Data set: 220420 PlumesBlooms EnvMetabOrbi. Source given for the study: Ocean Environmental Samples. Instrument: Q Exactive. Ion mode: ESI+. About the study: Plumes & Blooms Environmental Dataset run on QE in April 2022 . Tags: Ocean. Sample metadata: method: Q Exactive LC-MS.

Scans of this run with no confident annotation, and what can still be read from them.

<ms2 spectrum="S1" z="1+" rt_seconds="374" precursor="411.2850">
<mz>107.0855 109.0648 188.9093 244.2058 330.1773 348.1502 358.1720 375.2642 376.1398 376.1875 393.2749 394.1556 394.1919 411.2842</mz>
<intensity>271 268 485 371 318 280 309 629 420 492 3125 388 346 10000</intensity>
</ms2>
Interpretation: C22H39N2O5+; most likely C22H38N2O5 as [M+H]+. No structure assigned.
Peak assignments: 411.2842 precursor; 393.2749 C22H37N2O4+ loss of H2O; 375.2642 C22H35N2O3+ loss of 2 H2O; 244.2058 C17H26N+; 109.0648 C7H9O+; 107.0855 C8H11+

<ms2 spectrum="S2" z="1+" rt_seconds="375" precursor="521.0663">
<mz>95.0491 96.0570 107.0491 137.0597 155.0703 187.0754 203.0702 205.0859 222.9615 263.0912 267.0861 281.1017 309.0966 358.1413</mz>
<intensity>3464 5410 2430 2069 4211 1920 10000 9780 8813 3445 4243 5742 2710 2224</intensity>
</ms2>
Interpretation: Fragments with one fitting formula: 155.0703 C8H11O3+, 137.0597 C8H9O2+, 107.0491 C7H7O+, 95.0491 C6H7O+. No formula scored well. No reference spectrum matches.

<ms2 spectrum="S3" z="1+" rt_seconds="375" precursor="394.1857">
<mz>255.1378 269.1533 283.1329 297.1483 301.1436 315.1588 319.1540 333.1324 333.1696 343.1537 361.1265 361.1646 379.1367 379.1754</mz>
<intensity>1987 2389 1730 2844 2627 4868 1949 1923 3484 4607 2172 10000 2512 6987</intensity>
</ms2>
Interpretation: Ion formula probably C20H28NO7+.
Peak assignments: 333.1696 C19H25O5+ loss of CH3NO2; 333.1324 C18H21O6+ loss of C2H7NO; 319.1540 C18H23O5+ loss of C2H5NO2; 315.1588 C19H23O4+ loss of CH5NO3; 301.1436 C18H21O4+ loss of C2H7NO3; 297.1483 C19H21O3+ loss of CH7NO4; 283.1329 C18H19O3+; 269.1533 C18H21O2+; 255.1378 C17H19O2+

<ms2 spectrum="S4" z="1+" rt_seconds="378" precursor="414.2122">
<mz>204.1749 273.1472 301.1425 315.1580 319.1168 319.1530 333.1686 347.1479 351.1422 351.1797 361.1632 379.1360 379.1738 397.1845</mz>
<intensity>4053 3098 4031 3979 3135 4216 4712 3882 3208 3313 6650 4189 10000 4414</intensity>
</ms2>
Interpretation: The ion is C20H32NO8+.

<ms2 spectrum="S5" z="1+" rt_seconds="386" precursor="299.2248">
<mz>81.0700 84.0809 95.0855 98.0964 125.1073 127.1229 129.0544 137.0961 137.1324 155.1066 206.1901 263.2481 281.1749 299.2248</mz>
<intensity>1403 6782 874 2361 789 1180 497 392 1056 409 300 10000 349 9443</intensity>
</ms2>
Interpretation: Precursor loses HCl to 263.2481. Fragments with one fitting formula: 137.1324 C10H17+, 127.1229 C7H15N2+, 125.1073 C7H13N2+, 98.0964 C6H12N+, 95.0855 C7H11+, 84.0809 C5H10N+, 81.0700 C6H9+. Possible markers: 84.0809 (lysine or pipecolate immonium). No formula scored well. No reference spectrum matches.

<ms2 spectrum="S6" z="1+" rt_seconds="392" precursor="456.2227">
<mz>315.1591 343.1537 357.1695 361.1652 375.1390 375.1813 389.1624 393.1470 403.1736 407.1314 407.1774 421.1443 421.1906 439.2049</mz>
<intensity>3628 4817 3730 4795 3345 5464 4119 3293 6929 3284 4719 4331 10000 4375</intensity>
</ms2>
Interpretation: The ion is C22H34NO9+.
Peak assignments: 375.1813 C21H27O6+ loss of CH7NO3; 361.1652 C20H25O6+ loss of C2H9NO3; 357.1695 C21H25O5+ loss of CH9NO4; 343.1537 C20H23O5+; 315.1591 C19H23O4+

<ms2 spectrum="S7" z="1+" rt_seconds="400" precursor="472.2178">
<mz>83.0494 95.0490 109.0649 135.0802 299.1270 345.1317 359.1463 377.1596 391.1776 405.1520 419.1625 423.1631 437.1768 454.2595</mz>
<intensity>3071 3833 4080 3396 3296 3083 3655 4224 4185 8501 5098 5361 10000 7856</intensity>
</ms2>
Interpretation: C22H34NO10+; most likely C22H30O10 as [M+NH4]+. No structure assigned. This scan alone may not settle the call.
Peak assignments: 377.1596 C20H25O7+ loss of C2H9NO3; 135.0802 C9H11O+; 109.0649 C7H9O+; 95.0490 C6H7O+; 83.0494 C5H7O+

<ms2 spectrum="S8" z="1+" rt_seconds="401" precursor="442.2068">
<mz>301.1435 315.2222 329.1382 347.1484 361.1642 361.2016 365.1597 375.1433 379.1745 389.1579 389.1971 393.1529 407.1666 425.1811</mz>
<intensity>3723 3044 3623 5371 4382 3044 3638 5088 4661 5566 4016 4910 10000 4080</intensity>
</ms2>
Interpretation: The ion is C21H32NO9+.
Peak assignments: 425.1811 C21H29O9+ loss of NH3; 379.1745 C20H27O7+ loss of CH5NO2; 375.1433 C20H23O7+ loss of CH9NO2; 365.1597 C19H25O7+ loss of C2H7NO2; 361.1642 C20H25O6+ loss of CH7NO3; 347.1484 C19H23O6+ loss of C2H9NO3; 329.1382 C19H21O5+; 301.1435 C18H21O4+

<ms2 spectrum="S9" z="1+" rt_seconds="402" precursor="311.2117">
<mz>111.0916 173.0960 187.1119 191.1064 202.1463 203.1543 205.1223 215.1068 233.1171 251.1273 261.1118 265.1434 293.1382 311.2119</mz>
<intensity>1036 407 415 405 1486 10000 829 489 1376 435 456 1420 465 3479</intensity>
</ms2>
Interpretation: Formula candidates: C20H27N2O+, score 0.85. Top candidate: [M+H]+ of C20H26N2O. Assuming C20H27N2O+: peaks explained: 203.1543 C13H19N2+, 187.1119 C13H15O+, 173.0960 C12H13O+, 111.0916 C6H11N2+. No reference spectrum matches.

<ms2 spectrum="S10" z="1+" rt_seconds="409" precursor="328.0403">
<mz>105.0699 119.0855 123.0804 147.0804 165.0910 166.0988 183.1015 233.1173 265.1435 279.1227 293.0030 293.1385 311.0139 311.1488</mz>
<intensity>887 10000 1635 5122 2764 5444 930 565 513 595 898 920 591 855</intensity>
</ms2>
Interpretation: Fragments with one fitting formula: 123.0804 C8H11O+, 119.0855 C9H11+, 105.0699 C8H9+. Formula candidates: C14H15ClNO4S+, score 0.45. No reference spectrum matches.

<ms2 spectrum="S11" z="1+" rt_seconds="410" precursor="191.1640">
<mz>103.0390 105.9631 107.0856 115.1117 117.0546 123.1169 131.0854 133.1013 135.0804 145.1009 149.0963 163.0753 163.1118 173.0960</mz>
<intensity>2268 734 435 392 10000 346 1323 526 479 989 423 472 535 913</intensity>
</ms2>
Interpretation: Ion formula probably C10H23O3+. This spectrum alone may not be enough to confirm it. Much of the strong signal is not assigned to this ion.

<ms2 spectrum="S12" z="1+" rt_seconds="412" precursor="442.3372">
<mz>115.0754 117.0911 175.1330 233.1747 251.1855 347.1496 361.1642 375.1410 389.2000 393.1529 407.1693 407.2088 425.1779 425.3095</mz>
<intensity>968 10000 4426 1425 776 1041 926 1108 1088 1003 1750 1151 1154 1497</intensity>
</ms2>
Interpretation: Likely PPG (7), CC(O)COC(C)COC(C)COC(C)COC(C)COC(C)COC(C)CO or a close isomer (C21H44O8, [M+NH4]+). Likely class: Organooxygen compounds. This scan alone may not settle the call.
Possible structures for C21H44O8 [M+NH4]+ (probability): PPG (7), CC(O)COC(C)COC(C)COC(C)COC(C)COC(C)COC(C)CO (15%); none of these (85%)
Peak assignments: 425.3095 C21H45O8+ loss of NH3; 251.1855 C12H27O5+; 233.1747 C12H25O4+; 175.1330 C9H19O3+; 117.0911 C6H13O2+; 115.0754 C6H11O2+

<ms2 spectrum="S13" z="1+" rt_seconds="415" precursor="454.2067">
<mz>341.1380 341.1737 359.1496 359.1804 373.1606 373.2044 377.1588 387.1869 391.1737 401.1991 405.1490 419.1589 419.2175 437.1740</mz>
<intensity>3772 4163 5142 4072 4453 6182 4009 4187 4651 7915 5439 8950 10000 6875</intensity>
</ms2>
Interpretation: The ion is C22H32NO9+. This scan alone may not settle the call.

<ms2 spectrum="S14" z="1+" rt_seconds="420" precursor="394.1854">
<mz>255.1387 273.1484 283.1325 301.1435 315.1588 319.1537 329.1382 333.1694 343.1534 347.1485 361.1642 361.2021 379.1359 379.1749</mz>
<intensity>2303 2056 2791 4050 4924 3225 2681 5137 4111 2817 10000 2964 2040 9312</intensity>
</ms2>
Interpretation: Ion formula probably C20H28NO7+.
Peak assignments: 347.1485 C19H23O6+ loss of CH5NO; 333.1694 C19H25O5+ loss of CH3NO2; 329.1382 C19H21O5+ loss of CH7NO2; 319.1537 C18H23O5+ loss of C2H5NO2; 315.1588 C19H23O4+ loss of CH5NO3; 301.1435 C18H21O4+ loss of C2H7NO3; 283.1325 C18H19O3+; 273.1484 C17H21O3+; 255.1387 C17H19O2+

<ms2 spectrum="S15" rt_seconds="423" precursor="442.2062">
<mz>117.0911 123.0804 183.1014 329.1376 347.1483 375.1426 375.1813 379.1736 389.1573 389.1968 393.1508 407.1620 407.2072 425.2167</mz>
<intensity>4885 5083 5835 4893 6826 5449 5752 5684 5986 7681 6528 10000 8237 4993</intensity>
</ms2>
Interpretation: The ion is C21H32NO9+.
Peak assignments: 375.1426 C20H23O7+ loss of CH9NO2; 347.1483 C19H23O6+ loss of C2H9NO3; 329.1376 C19H21O5+; 183.1014 C10H15O3+; 123.0804 C8H11O+; 117.0911 C6H13O2+

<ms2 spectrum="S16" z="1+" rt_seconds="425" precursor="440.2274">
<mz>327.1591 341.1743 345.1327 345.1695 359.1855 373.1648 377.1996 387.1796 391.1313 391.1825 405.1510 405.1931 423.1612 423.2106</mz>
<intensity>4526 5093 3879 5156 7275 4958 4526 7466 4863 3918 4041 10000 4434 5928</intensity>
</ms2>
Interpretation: The ion is C22H34NO8+.
Peak assignments: 387.1796 C22H27O6+ loss of 2 H2O + NH3; 373.1648 C21H25O6+ loss of CH9NO2; 359.1855 C21H27O5+ loss of CH7NO3; 345.1695 C20H25O5+ loss of C2H9NO3; 345.1327 C19H21O6+ loss of C3H13NO2; 341.1743 C21H25O4+ loss of CH9NO4; 327.1591 C20H23O4+

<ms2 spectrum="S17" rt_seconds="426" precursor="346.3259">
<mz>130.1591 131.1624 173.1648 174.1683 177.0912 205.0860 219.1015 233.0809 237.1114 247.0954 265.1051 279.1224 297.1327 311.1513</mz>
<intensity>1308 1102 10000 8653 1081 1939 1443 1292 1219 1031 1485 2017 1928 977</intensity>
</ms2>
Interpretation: The ion is C18H41N4O2+. The selected precursor is its M+1 isotope peak.

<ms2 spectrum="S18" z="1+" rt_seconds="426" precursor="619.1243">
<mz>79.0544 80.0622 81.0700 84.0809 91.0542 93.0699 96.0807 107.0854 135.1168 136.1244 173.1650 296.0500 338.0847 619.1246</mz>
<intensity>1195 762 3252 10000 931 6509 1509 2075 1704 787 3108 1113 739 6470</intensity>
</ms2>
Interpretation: Fragments with one fitting formula: 173.1650 C9H21N2O+, 135.1168 C10H15+, 107.0854 C8H11+, 96.0807 C6H10N+, 93.0699 C7H9+, 91.0542 C7H7+, 84.0809 C5H10N+, 81.0700 C6H9+, 79.0544 C6H7+. Possible markers: 84.0809 (lysine or pipecolate immonium). Formula candidates: C23H27N2O18+, score 0.34. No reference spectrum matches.

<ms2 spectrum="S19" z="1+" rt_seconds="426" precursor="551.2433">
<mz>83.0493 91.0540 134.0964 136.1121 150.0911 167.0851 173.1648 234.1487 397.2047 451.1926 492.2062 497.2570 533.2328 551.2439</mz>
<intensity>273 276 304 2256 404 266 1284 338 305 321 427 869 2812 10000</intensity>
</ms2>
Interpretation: Precursor loses H2O to 533.2328. Fragments with one fitting formula: 173.1648 C9H21N2O+, 150.0911 C9H12NO+, 136.1121 C9H14N+, 134.0964 C9H12N+, 91.0540 C7H7+, 83.0493 C5H7O+. Formula candidates: C29H41Cl2N2O4+, score 0.22. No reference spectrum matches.

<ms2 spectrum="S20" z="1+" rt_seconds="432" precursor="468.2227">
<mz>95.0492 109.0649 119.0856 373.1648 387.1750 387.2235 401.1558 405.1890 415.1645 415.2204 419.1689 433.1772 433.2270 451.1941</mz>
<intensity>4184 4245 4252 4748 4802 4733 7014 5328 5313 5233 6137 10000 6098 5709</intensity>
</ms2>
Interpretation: The ion is C23H34NO9+.
Peak assignments: 419.1689 C22H27O8+ loss of CH7NO; 415.2204 C20H33NO8+•; 373.1648 C21H25O6+ loss of C2H9NO3; 119.0856 C9H11+; 109.0649 C7H9O+; 95.0492 C6H7O+

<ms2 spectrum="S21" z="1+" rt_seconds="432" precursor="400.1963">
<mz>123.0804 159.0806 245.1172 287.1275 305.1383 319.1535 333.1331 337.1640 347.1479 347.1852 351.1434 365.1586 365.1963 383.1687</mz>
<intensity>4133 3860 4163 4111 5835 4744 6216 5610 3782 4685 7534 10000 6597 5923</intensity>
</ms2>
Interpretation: C19H30NO8+; most likely C19H26O8 as [M+NH4]+. No structure assigned. This scan alone may not settle the call.
Peak assignments: 365.1586 C19H25O7+ loss of H2O + NH3; 351.1434 C18H23O7+ loss of CH7NO; 347.1479 C19H23O6+ loss of 2 H2O + NH3; 337.1640 C18H25O6+ loss of CH5NO2; 333.1331 C18H21O6+ loss of CH9NO2; 319.1535 C18H23O5+ loss of CH7NO3; 305.1383 C17H21O5+ loss of C2H9NO3; 287.1275 C17H19O4+; 159.0806 C11H11O+; 123.0804 C8H11O+

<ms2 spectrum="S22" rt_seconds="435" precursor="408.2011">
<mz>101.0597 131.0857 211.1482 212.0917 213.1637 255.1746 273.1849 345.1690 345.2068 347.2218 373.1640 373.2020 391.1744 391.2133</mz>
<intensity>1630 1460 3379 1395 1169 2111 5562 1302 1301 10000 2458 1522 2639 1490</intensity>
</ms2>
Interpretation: C21H30NO7+; most likely C21H26O7 as [M+NH4]+. No structure assigned.
Peak assignments: 391.1744 C21H27O7+ loss of NH3; 373.1640 C21H25O6+ loss of H2O + NH3; 345.1690 C20H25O5+ loss of CH5NO2; 273.1849 C18H25O2+; 255.1746 C18H23O+; 213.1637 C16H21+; 212.0917 C10H14NO4+; 211.1482 C16H19+; 131.0857 C10H11+; 101.0597 C5H9O2+

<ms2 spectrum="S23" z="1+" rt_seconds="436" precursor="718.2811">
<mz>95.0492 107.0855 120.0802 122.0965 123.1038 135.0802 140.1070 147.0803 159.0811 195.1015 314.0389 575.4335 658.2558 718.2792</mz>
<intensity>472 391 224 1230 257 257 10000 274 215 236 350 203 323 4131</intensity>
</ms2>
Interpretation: Fragments with one fitting formula: 140.1070 C8H14NO+, 122.0965 C8H12N+. No formula scored well. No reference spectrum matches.

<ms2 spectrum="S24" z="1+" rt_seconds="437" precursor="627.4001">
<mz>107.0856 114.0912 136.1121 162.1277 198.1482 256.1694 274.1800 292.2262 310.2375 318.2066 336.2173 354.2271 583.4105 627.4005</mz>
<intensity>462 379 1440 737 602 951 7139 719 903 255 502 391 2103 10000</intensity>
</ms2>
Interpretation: C36H55N2O7+; most likely C36H54N2O7 as [M+H]+. No structure assigned.
Peak assignments: 627.4005 precursor; 583.4105 C35H55N2O5+ loss of CO2; 354.2271 C19H32NO5+; 336.2173 C19H30NO4+; 310.2375 C18H32NO3+; 292.2262 C18H30NO2+; 274.1800 C17H24NO2+; 256.1694 C17H22NO+; 198.1482 C11H20NO2+; 162.1277 C11H16N+; 136.1121 C9H14N+; 114.0912 C6H12NO+; 107.0856 C8H11+

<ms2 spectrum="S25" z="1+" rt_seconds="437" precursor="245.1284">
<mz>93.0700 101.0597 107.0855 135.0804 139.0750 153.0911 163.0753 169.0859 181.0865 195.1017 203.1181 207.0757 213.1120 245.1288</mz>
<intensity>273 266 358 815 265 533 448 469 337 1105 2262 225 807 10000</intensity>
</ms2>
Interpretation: Ion formula probably C14H17N2O2+.
Peak assignments: 245.1288 precursor; 203.1181 C12H15N2O+ loss of C2H2O; 163.0753 C10H11O2+ loss of C4H6N2; 153.0911 C9H13O2+ loss of C5H4N2; 139.0750 C8H11O2+; 135.0804 C9H11O+; 107.0855 C8H11+; 101.0597 C5H9O2+; 93.0700 C7H9+

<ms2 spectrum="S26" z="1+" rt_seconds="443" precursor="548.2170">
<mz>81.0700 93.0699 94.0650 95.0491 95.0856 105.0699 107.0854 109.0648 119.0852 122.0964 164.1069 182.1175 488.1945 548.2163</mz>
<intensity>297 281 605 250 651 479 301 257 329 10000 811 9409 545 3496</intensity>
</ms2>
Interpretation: Formula candidates: C20H38NO16+, score 0.52; C33H30N3O5+, score 0.10. Assuming C20H38NO16+: fragments: 182.1175 C10H16NO2+, 164.1069 C10H14NO+, 105.0699 C8H9+, 95.0856 C7H11+. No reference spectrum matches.

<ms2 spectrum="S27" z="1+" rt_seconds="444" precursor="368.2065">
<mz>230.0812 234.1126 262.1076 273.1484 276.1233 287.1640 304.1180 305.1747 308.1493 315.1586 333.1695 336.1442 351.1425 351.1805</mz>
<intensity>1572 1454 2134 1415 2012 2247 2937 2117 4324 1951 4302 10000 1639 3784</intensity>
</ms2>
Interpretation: The ion is C19H30NO6+.
Peak assignments: 351.1805 C19H27O6+ loss of NH3; 333.1695 C19H25O5+ loss of H2O + NH3; 315.1586 C19H23O4+ loss of 2 H2O + NH3; 308.1493 C16H22NO5+ loss of C3H8O; 305.1747 C18H25O4+ loss of CH5NO2; 287.1640 C18H23O3+ loss of CH7NO3; 273.1484 C17H21O3+ loss of C2H9NO3; 234.1126 C13H16NO3+

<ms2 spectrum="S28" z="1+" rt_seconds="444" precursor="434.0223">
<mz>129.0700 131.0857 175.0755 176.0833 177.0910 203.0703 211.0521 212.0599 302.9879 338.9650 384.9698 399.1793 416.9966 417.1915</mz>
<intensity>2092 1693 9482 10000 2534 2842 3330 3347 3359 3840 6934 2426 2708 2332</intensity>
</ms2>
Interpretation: Precursor loses NH3 to 416.9966. Fragments with one fitting formula: 131.0857 C10H11+, 129.0700 C10H9+. Formula candidates: C17H18Cl2NO6S+, score 0.10. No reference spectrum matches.

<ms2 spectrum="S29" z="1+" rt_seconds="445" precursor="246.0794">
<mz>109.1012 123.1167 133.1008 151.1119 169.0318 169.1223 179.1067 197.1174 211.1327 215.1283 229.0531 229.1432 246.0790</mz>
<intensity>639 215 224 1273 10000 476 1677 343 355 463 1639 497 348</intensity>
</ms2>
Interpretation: Precursor loses NH3 to 229.0531. Formula candidates: C10H16NO4S+, score 0.83. Assuming C10H16NO4S+: fragment formulas: 229.0531 C10H13O4S+, 169.0318 C8H9O2S+, 151.1119 C10H15O+, 109.1012 C8H13+. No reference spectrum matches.
